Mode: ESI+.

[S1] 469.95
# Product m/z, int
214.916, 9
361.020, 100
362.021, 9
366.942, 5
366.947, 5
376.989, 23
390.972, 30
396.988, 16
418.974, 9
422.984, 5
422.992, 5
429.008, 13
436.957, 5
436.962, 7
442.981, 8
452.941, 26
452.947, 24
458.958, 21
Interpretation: Likely inorganic or metal-containing ion. A better scan would help confirm this. Estimated probability 0.78. Elutes at 112 s.

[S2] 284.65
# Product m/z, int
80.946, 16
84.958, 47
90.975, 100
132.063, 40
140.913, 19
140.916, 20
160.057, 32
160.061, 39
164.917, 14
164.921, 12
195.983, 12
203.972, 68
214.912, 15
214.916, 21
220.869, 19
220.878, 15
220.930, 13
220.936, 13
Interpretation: Likely inorganic or metal-containing ion. Estimated probability 0.80. Elutes at 112 s.

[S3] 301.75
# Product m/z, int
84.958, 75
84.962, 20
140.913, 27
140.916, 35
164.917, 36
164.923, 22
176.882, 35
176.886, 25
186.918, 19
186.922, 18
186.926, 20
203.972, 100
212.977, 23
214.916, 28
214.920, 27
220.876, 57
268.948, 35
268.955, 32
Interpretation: Likely inorganic or metal-containing ion. Estimated probability 0.80. Elutes at 112 s.

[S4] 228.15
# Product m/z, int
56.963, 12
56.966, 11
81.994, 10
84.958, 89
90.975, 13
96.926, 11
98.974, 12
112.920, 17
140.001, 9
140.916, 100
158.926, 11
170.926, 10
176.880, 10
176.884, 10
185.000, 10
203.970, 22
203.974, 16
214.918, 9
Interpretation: Likely inorganic or metal-containing ion. Estimated probability 0.80. Elutes at 112 s.

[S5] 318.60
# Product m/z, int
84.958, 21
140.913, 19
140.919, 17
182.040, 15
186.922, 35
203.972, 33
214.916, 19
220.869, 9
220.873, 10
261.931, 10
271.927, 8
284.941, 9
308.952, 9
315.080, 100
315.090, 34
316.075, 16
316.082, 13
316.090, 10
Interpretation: Likely inorganic or metal-containing ion. A better scan would help confirm this. Estimated probability 0.78. Elutes at 112 s.

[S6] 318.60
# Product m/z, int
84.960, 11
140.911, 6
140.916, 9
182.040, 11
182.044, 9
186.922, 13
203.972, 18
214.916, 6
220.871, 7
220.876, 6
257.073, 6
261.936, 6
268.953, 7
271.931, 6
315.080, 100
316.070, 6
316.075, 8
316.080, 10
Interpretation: Likely inorganic or metal-containing ion. Estimated probability 0.65. Elutes at 112 s.

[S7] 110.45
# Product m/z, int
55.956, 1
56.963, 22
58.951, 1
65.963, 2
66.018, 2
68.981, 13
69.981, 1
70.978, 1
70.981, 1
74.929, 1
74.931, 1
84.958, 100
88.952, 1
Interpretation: Likely inorganic or metal-containing ion. Estimated probability 0.80. Elutes at 112 s.

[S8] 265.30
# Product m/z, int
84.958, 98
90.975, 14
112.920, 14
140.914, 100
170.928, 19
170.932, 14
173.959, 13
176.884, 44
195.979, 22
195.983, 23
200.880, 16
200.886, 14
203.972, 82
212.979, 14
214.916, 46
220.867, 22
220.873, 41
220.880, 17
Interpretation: Likely inorganic or metal-containing ion. Estimated probability 0.80. Elutes at 112 s.

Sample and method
Source given for the study: Water
Run details: method: in-house method, reversed-phase LC-HRMS; material: river water passive sampler extract
